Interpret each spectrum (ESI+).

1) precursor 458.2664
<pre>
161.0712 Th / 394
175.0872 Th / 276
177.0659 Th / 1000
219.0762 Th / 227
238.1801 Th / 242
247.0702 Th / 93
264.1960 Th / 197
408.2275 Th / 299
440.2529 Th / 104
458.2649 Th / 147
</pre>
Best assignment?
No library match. Tentative formulas, best first: C21H42NNaO6P+ (95% of fragment height). Neutral losses: H2O to 440.2529. Eluted at 39.6 min.

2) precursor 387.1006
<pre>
62.2346 Th / 42
62.4677 Th / 43
71.1287 Th / 45
91.7266 Th / 54
94.6335 Th / 47
114.4108 Th / 45
199.9992 Th / 244
283.0880 Th / 1000 [C14H16N2NaOS+]
310.4879 Th / 63
387.0995 Th / 528 [C17H20N2NaO5S+ (precursor)]
</pre>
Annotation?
C17H20N2NaO5S+; most likely C17H20N2O5S as [M+Na]+. No structure assigned. This scan alone may not settle the call. Confidence 0.80. Eluted at 39.8 min.

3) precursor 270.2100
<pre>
83.0498 Th / 253 [C5H7O+]
95.0862 Th / 323 [C7H11+]
168.1021 Th / 186 [C9H14NO2+]
175.1485 Th / 428 [C13H19+]
193.1588 Th / 264 [C13H21O+]
206.1909 Th / 194 [C14H24N+]
210.1853 Th / 181 [C13H24NO+]
234.1855 Th / 490 [C15H24NO+]
235.1698 Th / 361 [C15H23O2+]
252.1958 Th / 1000 [C15H26NO2+]
</pre>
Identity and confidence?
Ion formula probably C15H28NO3+. Confidence 0.80. Eluted at 39.9 min.

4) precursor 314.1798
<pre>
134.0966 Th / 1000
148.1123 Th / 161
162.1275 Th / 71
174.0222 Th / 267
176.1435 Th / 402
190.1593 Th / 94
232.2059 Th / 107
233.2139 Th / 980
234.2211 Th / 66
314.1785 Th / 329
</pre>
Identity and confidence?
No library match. Tentative formulas, best first: C16H28NO3S+ (100% of fragment height). If right, neutral C16H27NO3S, [M+H]+. Assuming C16H28NO3S+: assigned ions: 234.2211 C16H28N+, 232.2059 C16H26N+, 190.1593 C13H20N+, 176.1435 C12H18N+, 174.0222 C6H8NO3S+, 162.1275 C11H16N+, 148.1123 C10H14N+, 134.0966 C9H12N+. Eluted at 40.1 min.

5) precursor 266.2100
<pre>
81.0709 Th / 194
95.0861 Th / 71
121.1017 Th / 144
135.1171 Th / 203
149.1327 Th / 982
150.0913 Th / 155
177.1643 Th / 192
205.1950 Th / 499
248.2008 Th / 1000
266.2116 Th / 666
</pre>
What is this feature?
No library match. Formula: undetermined. Low-mass fragments fit 149.1327 C11H17+, 135.1171 C10H15+, 121.1017 C9H13+. Eluted at 40.2 min.

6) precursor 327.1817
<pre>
57.0711 Th / 124
137.0604 Th / 95 [C8H9O2+]
189.0909 Th / 214
207.1015 Th / 976 [C12H15O3+]
225.1129 Th / 51 [C12H17O4+]
235.0963 Th / 1000
253.1070 Th / 923 [C13H17O5+]
271.1179 Th / 476 [C13H19O6+]
309.1716 Th / 135 [C17H25O5+]
327.1807 Th / 174 [C17H27O6+ (precursor)]
</pre>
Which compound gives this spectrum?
C17H27O6+; most likely C17H26O6 as [M+H]+. No structure assigned. Confidence 0.80. Eluted at 40.2 min.

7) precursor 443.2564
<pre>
92.0504 Th / 105 [C6H6N+]
135.0556 Th / 211 [C7H7N2O+]
163.0506 Th / 130 [C8H7N2O2+]
175.0862 Th / 45 [C10H11N2O+]
177.0657 Th / 182 [C9H9N2O2+]
195.0766 Th / 265 [C9H11N2O3+]
252.0762 Th / 56 [C11H12N2O5+•]
268.1090 Th / 47 [C17H16O3+•]
425.2466 Th / 114 [C25H33N2O4+]
443.2552 Th / 1000 [C25H35N2O5+ (precursor)]
</pre>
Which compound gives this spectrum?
C25H35N2O5+; most likely C25H34N2O5 as [M+H]+. No structure assigned. Confidence 0.82. Eluted at 40.3 min.

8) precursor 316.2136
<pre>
74.0611 Th / 75 [C3H8NO+]
81.0706 Th / 79 [C6H9+]
85.0656 Th / 72 [C5H9O+]
95.0863 Th / 207 [C7H11+]
109.1018 Th / 47 [C8H13+]
120.0659 Th / 1000 [C4H10NO3+]
151.1482 Th / 142 [C11H19+]
161.1327 Th / 47 [C12H17+]
179.1434 Th / 43 [C12H19O+]
270.2061 Th / 57 [C15H28NO3+]
</pre>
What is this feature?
Tentatively 4-hydroxy-2-(3-oxododecanoylamino)butanoic acid, CCCCCCCCCC(=O)CC(=O)NC(CCO)C(=O)O or a related isomer (C16H29NO5, [M+H]+). Likely class: Carboxylic acids and derivatives. Confidence 0.64. Eluted at 40.3 min.

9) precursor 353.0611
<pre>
208.0065 Th / 147 [C9H6NO3S+]
217.0509 Th / 43 [C12H9O4+]
217.9908 Th / 295
236.0013 Th / 633 [C10H6NO4S+]
254.0119 Th / 1000
353.0593 Th / 367 [C18H13N2O4S+ (precursor)]
</pre>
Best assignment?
Ion formula probably C18H13N2O4S+. Confidence 0.52. Eluted at 40.4 min.

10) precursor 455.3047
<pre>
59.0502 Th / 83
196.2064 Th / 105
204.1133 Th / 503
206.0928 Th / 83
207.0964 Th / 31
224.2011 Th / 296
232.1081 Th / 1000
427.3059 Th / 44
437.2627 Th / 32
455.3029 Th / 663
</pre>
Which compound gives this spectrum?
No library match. Tentative formulas, best first: C26H39N4O3+ (79% of fragment height). Low-mass fragments fit 59.0502 C3H7O+. Eluted at 40.4 min.

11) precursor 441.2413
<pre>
94.0296 Th / 70 [C5H4NO+]
178.0500 Th / 182 [C9H8NO3+]
222.1856 Th / 78 [C14H24NO+]
248.1646 Th / 97 [C15H22NO2+]
266.1752 Th / 317 [C15H24NO3+]
316.1907 Th / 1000 [C19H26NO3+]
348.2166 Th / 60 [C20H30NO4+]
441.2448 Th / 146 [C25H33N2O5+ (precursor)]
</pre>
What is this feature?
Ion formula probably C25H33N2O5+. Confidence 0.64. Eluted at 40.6 min.

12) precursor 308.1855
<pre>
69.0344 Th / 605 [C4H5O+]
150.0373 Th / 431
152.0332 Th / 47 [C5H7NNaO3+]
152.0526 Th / 43
187.0991 Th / 43
196.0604 Th / 53
220.9065 Th / 141
238.9168 Th / 39
290.1729 Th / 324 [C15H25NNaO3+]
308.1833 Th / 1000 [C15H27NNaO4+ (precursor)]
</pre>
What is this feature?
C15H27NNaO4+; most likely C15H27NO4 as [M+Na]+. No structure assigned. Another ion of the same compound would help confirm this. Confidence 0.72. Eluted at 40.7 min.

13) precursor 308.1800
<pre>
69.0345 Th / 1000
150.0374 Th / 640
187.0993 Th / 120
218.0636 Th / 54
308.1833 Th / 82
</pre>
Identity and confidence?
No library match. Tentative formulas, best first: C16H26N3OS+ (83% of fragment height). If right, neutral C16H25N3OS, [M+H]+. Assuming C16H26N3OS+: assigned ions: 150.0374 C8H8NS+, 69.0345 C4H5O+. Eluted at 41.0 min.

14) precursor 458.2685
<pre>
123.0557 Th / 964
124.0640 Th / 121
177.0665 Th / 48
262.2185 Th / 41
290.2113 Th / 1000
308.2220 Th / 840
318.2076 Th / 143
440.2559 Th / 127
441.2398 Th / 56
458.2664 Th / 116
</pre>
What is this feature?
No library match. Tentative formulas, best first: C25H36N3O5+ (90% of fragment height). If right, neutral C25H35N3O5, [M+H]+. Assuming C25H36N3O5+: fragment formulas: 441.2398 C25H33N2O5+, 440.2559 C25H34N3O4+, 318.2076 C19H28NO3+, 308.2220 C18H30NO3+, 290.2113 C18H28NO2+, 262.2185 C17H28NO+, 177.0665 C9H9N2O2+, 123.0557 C6H7N2O+. Neutral losses: H2O to 440.2559. Eluted at 41.2 min.

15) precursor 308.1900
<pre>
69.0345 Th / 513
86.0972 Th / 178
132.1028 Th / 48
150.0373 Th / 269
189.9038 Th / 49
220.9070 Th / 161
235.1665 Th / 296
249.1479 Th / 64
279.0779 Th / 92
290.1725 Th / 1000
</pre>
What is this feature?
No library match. Formula: undetermined. Low-mass fragments fit 86.0972 C5H12N+, 69.0345 C4H5O+. Commonly read as 86.0972 (leucine or isoleucine immonium), though other structures fit. Eluted at 41.2 min.

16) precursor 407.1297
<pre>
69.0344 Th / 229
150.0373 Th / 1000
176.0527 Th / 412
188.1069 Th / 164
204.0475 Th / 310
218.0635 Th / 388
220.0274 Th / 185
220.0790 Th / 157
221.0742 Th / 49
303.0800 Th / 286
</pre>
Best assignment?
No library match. Tentative formulas, best first: C19H23N2O6S+ (92% of fragment height). If right, neutral C19H22N2O6S, [M+H]+. Assuming C19H23N2O6S+: main product ions: 303.0800 C15H15N2O3S+, 221.0742 C11H13N2OS+, 220.0790 C12H14NOS+, 220.0274 C7H10NO5S+, 218.0635 C12H12NOS+, 204.0475 C11H10NOS+, 188.1069 C12H14NO+, 176.0527 C10H10NS+, 150.0373 C8H8NS+, 69.0344 C4H5O+. Neutral losses: C8H13NO5 to 204.0475. Eluted at 41.3 min.

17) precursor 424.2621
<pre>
93.0454 Th / 121 [C5H5N2+]
177.0660 Th / 165 [C9H9N2O2+]
248.2009 Th / 93 [C16H26NO+]
300.1958 Th / 459 [C19H26NO2+]
301.1904 Th / 69 [C18H25N2O2+]
316.1909 Th / 375 [C19H26NO3+]
325.1887 Th / 41
392.2331 Th / 1000 [C24H30N3O2+]
407.2335 Th / 51 [C25H31N2O3+]
424.2603 Th / 193 [C25H34N3O3+ (precursor)]
</pre>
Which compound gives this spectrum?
C25H34N3O3+; most likely C25H33N3O3 as [M+H]+. No structure assigned. This scan alone may not settle the call. Confidence 0.72. Eluted at 41.4 min.

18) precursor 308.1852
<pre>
69.0344 Th / 22 [C4H5O+]
96.0065 Th / 8 [C2H3NNaO2+]
150.0372 Th / 11
220.9059 Th / 12
235.1669 Th / 152 [C13H24NaO2+]
235.1890 Th / 8
249.1453 Th / 10
263.1622 Th / 24 [C14H24NaO3+]
290.1726 Th / 169 [C15H25NNaO3+]
308.1831 Th / 1000 [C15H27NNaO4+ (precursor)]
</pre>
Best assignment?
C15H27NNaO4+; most likely C15H27NO4 as [M+Na]+. No structure assigned. Confidence 0.86. Eluted at 41.4 min.

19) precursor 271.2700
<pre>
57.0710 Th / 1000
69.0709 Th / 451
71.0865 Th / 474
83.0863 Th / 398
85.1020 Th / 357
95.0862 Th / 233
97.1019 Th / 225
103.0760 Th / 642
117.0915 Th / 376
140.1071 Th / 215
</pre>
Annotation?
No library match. Formula: undetermined. Low-mass fragments fit 71.0865 C5H11+, 69.0709 C5H9+, 57.0710 C4H9+. Eluted at 41.4 min.

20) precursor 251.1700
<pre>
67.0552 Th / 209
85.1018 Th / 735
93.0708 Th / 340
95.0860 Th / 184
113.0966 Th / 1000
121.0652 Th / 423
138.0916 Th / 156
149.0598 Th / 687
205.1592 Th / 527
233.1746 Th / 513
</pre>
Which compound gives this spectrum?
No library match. Formula: undetermined. Low-mass fragments fit 85.1018 C6H13+. Eluted at 41.4 min.

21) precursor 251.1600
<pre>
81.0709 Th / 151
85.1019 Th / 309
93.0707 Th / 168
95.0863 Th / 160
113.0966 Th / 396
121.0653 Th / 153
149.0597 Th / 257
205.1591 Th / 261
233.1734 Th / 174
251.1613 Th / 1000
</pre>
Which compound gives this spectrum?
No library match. Formula: undetermined. Low-mass fragments fit 113.0966 C7H13O+, 95.0863 C7H11+, 93.0707 C7H9+, 85.1019 C6H13+, 81.0709 C6H9+. Eluted at 41.4 min.

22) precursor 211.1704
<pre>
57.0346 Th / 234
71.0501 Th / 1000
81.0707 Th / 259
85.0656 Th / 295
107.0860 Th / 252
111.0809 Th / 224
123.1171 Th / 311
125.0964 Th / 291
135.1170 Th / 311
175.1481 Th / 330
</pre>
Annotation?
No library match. Formula: undetermined. Neutral losses: 2 H2O to 175.1481. Low-mass fragments fit 135.1170 C10H15+, 123.1171 C9H15+, 111.0809 C7H11O+, 107.0860 C8H11+, 85.0656 C5H9O+, 81.0707 C6H9+, 71.0501 C4H7O+, 57.0346 C3H5O+. Eluted at 41.7 min.

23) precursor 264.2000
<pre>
81.0710 Th / 43 [C6H9+]
96.0453 Th / 46 [C5H6NO+]
110.0606 Th / 196 [C6H8NO+]
149.1321 Th / 51 [C11H17+]
204.0486 Th / 43
205.0514 Th / 298
222.0779 Th / 238
222.1853 Th / 66 [C14H24NO+]
236.2010 Th / 1000 [C15H26NO+]
246.1856 Th / 786 [C16H24NO+]
</pre>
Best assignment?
C16H26NO2+; most likely C16H25NO2 as [M+H]+. No structure assigned. Confidence 0.75. Eluted at 41.9 min.

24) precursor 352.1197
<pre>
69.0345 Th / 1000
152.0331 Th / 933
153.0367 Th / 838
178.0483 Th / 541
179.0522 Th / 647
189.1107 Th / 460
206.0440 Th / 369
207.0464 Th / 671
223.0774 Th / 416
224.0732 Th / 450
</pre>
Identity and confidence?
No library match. Formula: undetermined. Low-mass fragments fit 69.0345 C4H5O+. Eluted at 42.0 min.

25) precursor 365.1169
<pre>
69.0345 Th / 827 [C4H5O+]
130.0502 Th / 307 [C5H8NO3+]
162.0220 Th / 512 [C5H8NO3S+]
166.0324 Th / 1000 [C8H8NOS+]
188.1071 Th / 566 [C12H14NO+]
192.0479 Th / 706 [C10H10NOS+]
202.0869 Th / 365 [C12H12NO2+]
220.0429 Th / 637 [C11H10NO2S+]
234.0583 Th / 346 [C12H12NO2S+]
236.0741 Th / 280 [C12H14NO2S+]
</pre>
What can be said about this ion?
Ion formula probably C17H21N2O5S+. Likely class: Carboxylic acids and derivatives. Confidence 0.69. Eluted at 42.0 min.

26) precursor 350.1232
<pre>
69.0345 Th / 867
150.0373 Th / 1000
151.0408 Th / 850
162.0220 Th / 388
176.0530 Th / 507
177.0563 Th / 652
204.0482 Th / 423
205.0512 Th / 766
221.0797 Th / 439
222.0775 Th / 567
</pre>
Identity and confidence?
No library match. Formula: undetermined. Neutral losses: C5H7NO3 to 221.0797. Low-mass fragments fit 69.0345 C4H5O+. Eluted at 42.1 min.

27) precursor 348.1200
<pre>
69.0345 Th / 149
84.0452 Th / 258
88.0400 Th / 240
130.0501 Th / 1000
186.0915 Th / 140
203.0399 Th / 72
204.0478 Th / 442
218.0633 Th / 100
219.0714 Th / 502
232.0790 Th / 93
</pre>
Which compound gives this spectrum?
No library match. Formula: undetermined. Low-mass fragments fit 130.0501 C5H8NO3+, 88.0400 C3H6NO2+, 84.0452 C4H6NO+, 69.0345 C4H5O+. Commonly read as 84.0452 (glutamate or glutamine fragment), though other structures fit. Eluted at 42.1 min.

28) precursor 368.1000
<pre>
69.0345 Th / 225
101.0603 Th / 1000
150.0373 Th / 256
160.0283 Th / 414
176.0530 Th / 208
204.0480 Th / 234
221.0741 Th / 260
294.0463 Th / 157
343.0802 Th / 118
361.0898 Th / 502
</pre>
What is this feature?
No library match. Formula: undetermined. Low-mass fragments fit 101.0603 C5H9O2+, 69.0345 C4H5O+. Eluted at 42.2 min.

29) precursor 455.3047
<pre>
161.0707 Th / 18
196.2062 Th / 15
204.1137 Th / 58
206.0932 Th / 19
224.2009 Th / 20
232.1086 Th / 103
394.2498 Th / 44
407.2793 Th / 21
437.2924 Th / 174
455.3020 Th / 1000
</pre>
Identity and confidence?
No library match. Tentative formulas, best first: C26H39N4O3+ (74% of fragment height). If right, neutral C26H38N4O3, [M+H]+. Assuming C26H39N4O3+: main product ions: 437.2924 C26H37N4O2+, 407.2793 C25H35N4O+, 394.2498 C24H32N3O2+, 232.1086 C12H14N3O2+, 224.2009 C14H26NO+, 206.0932 C10H12N3O2+, 204.1137 C11H14N3O+, 196.2062 C13H26N+, 161.0707 C9H9N2O+. Neutral losses: H2O to 437.2924. Eluted at 42.2 min.

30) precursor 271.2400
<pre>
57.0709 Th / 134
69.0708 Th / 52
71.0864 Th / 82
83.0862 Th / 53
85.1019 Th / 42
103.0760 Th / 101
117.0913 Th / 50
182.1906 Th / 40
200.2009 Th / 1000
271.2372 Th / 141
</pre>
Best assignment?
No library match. Tentative formulas, best first: C15H31N2O2+ (89% of fragment height). If right, neutral C15H30N2O2, [M+H]+. Assuming C15H31N2O2+: fragments: 200.2009 C12H26NO+, 117.0913 C6H13O2+, 103.0760 C5H11O2+, 85.1019 C6H13+, 83.0862 C6H11+, 71.0864 C5H11+, 69.0708 C5H9+, 57.0709 C4H9+. Eluted at 42.4 min.

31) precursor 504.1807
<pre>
253.1345 Th / 69 [C16H17N2O+]
255.1133 Th / 234 [C15H15N2O2+]
281.1288 Th / 178 [C17H17N2O2+]
283.1089 Th / 132 [C16H15N2O3+]
285.1248 Th / 47 [C16H17N2O3+]
301.1193 Th / 167 [C16H17N2O4+]
307.1086 Th / 211 [C18H15N2O3+]
325.1181 Th / 541 [C18H17N2O4+]
414.1820 Th / 1000 [C25H24N3O3+]
442.1774 Th / 52 [C26H24N3O4+]
</pre>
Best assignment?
C27H26N3O7+; most likely C27H25N3O7 as [M+H]+. No structure assigned. Confidence 0.81. Eluted at 42.5 min.

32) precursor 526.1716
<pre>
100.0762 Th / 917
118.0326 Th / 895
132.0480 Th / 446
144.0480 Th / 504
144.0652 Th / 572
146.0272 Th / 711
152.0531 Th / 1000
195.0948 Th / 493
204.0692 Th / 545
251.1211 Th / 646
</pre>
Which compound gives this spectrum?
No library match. Formula: undetermined. Low-mass fragments fit 144.0652 C6H10NO3+, 100.0762 C5H10NO+. Eluted at 42.6 min.

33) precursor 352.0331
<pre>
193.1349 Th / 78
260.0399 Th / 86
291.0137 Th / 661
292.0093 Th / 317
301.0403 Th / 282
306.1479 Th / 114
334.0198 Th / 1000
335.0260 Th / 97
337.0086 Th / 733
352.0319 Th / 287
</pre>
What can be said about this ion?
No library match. Tentative formulas, best first: C14H10NO10+ (65% of fragment height); C15H14NO5S2+ (74% of fragment height). Assuming C14H10NO10+: peaks explained: 334.0198 C14H8NO9+, 291.0137 C13H7O8+. Eluted at 42.8 min.

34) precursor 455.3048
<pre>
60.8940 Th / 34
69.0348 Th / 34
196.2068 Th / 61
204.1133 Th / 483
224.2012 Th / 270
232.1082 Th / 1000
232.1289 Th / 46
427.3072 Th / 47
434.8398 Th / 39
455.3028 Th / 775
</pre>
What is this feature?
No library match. Tentative formulas, best first: C26H39N4O3+ (64% of fragment height). Eluted at 42.8 min.

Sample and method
Organism or sample type: Streptomyces coelicolor
MS platform: Diones UltiMate 3000
Preparation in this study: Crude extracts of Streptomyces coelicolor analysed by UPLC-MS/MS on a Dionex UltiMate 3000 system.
Data set: Streptomyces data August 2019
Keywords: Streptomyces
